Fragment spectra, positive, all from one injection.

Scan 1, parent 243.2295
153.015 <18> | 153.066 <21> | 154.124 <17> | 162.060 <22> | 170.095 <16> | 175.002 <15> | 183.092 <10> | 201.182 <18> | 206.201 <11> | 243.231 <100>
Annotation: Best ion formula, uncertain: C15H31O2+. A better scan would help confirm this. Much of the strong signal is not assigned to this ion. Observed at 3.5 min.

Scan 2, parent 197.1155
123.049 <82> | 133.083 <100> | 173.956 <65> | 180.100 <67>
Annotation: Best ion formula, uncertain: C9H18NaO3+. Another ion of the same compound would help confirm this. Observed at 3.5 min.

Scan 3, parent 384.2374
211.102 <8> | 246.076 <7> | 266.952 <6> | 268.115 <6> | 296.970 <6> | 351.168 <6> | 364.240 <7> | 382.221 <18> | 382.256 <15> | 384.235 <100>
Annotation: Best ion formula, uncertain: C20H34NO6+. Another ion of the same compound would help confirm this. Observed at 3.6 min.

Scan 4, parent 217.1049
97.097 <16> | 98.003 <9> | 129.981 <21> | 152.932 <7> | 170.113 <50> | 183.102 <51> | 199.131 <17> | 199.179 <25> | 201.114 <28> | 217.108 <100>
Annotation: Best ion formula, uncertain: C10H17O5+. A better scan would help confirm this. Observed at 3.7 min.

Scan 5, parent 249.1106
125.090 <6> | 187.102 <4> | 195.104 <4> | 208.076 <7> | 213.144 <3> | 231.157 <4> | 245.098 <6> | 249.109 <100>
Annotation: Best ion formula, uncertain: C12H18NaO4+. A better scan would help confirm this. Observed at 3.7 min.

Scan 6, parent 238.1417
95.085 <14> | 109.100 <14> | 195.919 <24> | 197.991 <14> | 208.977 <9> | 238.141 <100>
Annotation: The ion is C11H21NNaO3+. Another ion of the same compound would help confirm this. Observed at 3.7 min.

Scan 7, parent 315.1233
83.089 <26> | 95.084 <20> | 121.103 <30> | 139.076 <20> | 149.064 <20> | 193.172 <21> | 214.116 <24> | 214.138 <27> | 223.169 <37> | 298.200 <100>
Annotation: Best ion formula, uncertain: C18H19O5+. A better scan would help confirm this. Much of the strong signal is not assigned to this ion. Observed at 3.7 min.

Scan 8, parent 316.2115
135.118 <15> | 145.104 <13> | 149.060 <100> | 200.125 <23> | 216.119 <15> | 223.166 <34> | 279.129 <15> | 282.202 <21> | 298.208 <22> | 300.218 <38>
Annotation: Best ion formula, uncertain: C16H30NO5+. A better scan would help confirm this. Much of the strong signal is not assigned to this ion. Observed at 3.7 min.

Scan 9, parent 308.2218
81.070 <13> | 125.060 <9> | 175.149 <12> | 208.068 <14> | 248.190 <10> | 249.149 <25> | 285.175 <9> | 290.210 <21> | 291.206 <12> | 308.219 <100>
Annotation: The ion is C18H30NO3+. Observed at 3.7 min.

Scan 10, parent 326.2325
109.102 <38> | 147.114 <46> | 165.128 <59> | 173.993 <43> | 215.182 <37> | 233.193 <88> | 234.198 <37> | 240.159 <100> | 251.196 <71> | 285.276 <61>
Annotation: Best ion formula, uncertain: C18H32NO4+. Observed at 3.7 min.

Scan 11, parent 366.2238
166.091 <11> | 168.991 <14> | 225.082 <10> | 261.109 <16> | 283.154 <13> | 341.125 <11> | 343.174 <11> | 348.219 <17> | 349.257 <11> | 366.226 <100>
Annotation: Best ion formula, uncertain: C20H32NO5+. A better scan would help confirm this. Observed at 3.7 min.

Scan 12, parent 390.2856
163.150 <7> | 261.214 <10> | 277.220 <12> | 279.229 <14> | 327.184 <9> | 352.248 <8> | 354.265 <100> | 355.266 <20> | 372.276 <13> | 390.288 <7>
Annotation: Best ion formula, uncertain: C20H40NO6+. A better scan would help confirm this. Observed at 3.8 min.
Candidates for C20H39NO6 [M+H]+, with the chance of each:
  sphingofungin B, CCCCCCC(O)CCCCCCC=CC(O)C(O)C(O)C(N)C(=O)O, p=0.10
  not listed, p=0.90

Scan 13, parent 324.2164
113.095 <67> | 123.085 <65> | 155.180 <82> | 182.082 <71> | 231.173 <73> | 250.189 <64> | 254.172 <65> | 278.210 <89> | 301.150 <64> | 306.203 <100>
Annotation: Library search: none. Formula: undetermined. Losses from the precursor: CH2O2 to 278.210. By mass alone: 155.180 C11H23+. Observed at 3.8 min.

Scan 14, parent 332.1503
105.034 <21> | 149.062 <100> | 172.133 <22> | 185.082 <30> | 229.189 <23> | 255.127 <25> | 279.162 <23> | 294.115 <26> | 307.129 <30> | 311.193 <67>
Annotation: The ion is C18H22NO5+. A better scan would help confirm this. Much of the strong signal is not assigned to this ion. Observed at 3.8 min.

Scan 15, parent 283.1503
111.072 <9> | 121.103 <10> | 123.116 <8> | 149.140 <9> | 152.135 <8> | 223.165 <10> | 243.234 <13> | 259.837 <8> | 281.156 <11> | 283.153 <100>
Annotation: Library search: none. Formula: undetermined. By mass alone: 149.140 C5H17N4O+, 123.116 C9H15+. Observed at 3.8 min.

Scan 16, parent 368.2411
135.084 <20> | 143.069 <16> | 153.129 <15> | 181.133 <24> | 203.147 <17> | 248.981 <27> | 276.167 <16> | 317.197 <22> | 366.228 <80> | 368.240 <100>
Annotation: Best ion formula, uncertain: C18H35NNaO5+. Another ion of the same compound would help confirm this. Observed at 3.8 min.

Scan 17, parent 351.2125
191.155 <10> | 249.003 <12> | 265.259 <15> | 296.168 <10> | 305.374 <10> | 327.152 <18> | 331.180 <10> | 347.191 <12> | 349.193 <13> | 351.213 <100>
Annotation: Best ion formula, uncertain: C18H32NaO5+. Another ion of the same compound would help confirm this. Observed at 3.9 min.

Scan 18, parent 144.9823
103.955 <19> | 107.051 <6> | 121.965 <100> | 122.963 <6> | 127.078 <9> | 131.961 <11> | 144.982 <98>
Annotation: Reads as inorganic or metal-containing ion. Observed at 3.9 min.

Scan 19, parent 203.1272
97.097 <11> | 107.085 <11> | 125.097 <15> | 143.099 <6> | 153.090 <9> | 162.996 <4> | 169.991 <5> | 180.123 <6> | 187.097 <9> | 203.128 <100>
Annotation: C10H19O4+; most likely C10H18O4 as [M+H]+. No structure assigned. Observed at 3.9 min.

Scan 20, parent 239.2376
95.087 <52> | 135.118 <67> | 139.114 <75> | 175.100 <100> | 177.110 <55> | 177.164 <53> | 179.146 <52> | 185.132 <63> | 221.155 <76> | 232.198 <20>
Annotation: Best ion formula, uncertain: C16H31O+. Observed at 3.9 min.

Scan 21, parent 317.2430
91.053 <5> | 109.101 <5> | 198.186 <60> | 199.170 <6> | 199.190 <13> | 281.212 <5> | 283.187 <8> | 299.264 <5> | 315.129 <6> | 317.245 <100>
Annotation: Likely 2-[2-(decanoylamino)ethyl-(2-hydroxyethyl)amino]acetic acid, CCCCCCCCCC(=O)NCCN(CCO)CC(=O)O (C16H32N2O4, [M+H]+). Class: Carboxylic acids and derivatives. A better scan would help confirm this. Observed at 3.9 min.
Candidates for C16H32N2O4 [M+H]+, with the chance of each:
  2-[2-(decanoylamino)ethyl-(2-hydroxyethyl)amino]acetic acid, CCCCCCCCCC(=O)NCCN(CCO)CC(=O)O, p=0.72
  not listed, p=0.28

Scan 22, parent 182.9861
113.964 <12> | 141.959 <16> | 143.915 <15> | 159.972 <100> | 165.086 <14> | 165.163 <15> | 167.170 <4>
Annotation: Reads as inorganic or metal-containing ion. Observed at 3.9 min.

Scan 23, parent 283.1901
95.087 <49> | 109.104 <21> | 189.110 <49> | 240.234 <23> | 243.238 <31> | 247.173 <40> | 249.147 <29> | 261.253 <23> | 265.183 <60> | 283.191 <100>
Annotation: Best ion formula, uncertain: C16H27O4+. Much of the strong signal is not assigned to this ion. Observed at 4.0 min.

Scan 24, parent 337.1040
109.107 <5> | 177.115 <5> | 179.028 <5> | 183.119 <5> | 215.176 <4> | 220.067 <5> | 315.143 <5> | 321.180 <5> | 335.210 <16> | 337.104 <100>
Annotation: Best ion formula, uncertain: C18H18NaO5+. Another ion of the same compound would help confirm this. Observed at 4.0 min.

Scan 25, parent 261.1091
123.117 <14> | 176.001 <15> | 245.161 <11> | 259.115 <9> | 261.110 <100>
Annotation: Best ion formula, uncertain: C13H18NaO4+. A better scan would help confirm this. Observed at 4.0 min.

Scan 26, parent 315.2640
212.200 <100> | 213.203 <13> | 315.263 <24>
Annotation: [M+H]+ of C17H34N2O3; best candidate, uncertain: 2-[3-(decanoylamino)propyl-dimethylazaniumyl]acetate, CCCCCCCCCC(=O)NCCC[N+](C)(C)CC(=O)[O-]. Observed at 4.0 min.
Candidates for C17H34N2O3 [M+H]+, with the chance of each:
  2-[3-(decanoylamino)propyl-dimethylazaniumyl]acetate, CCCCCCCCCC(=O)NCCC[N+](C)(C)CC(=O)[O-], p=0.54
  not listed, p=0.46

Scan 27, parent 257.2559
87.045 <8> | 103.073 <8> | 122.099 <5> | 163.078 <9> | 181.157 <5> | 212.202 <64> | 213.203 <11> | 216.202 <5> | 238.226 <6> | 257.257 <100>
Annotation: [M+H]+ of C15H32N2O; best candidate, uncertain: N-[3-(dimethylamino)propyl]decanamide, CCCCCCCCCC(=O)NCCCN(C)C. A better scan would help confirm this. Observed at 4.0 min.
Candidates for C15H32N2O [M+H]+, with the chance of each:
  N-[3-(dimethylamino)propyl]decanamide, CCCCCCCCCC(=O)NCCCN(C)C, p=0.64
  not listed, p=0.36

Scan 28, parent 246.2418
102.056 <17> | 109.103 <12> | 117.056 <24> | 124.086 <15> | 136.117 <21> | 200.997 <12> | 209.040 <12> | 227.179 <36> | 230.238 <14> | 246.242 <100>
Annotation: The ion is C14H32NO2+. A better scan would help confirm this. Much of the strong signal is not assigned to this ion. Observed at 4.0 min.

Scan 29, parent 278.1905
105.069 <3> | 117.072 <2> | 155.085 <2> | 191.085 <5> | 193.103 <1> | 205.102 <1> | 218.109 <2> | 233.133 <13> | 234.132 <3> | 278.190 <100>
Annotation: The ion is C20H24N+. A better scan would help confirm this. Observed at 4.1 min.

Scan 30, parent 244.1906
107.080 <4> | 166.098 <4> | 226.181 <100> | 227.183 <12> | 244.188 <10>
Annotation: [M+H]+ of C13H25NO3; a weak lead is N-Undecanoylglycine, CCCCCCCCCCC(=O)NCC(=O)O or something close to it. A better scan would help confirm this. Observed at 4.1 min.
Candidates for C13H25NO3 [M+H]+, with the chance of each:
  N-Undecanoylglycine, CCCCCCCCCCC(=O)NCC(=O)O, p=0.53
  not listed, p=0.47

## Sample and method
Organism or sample type: Homo sapiens
Instrument: maXis
Preparation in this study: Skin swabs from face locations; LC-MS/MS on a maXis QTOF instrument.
Run details: treatment: Colgate facial cleanser; material: facial skin swab; time: day 14, 88 hours after use
Dataset: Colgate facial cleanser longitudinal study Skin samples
Keywords: Facial cleanser, skin, temporal
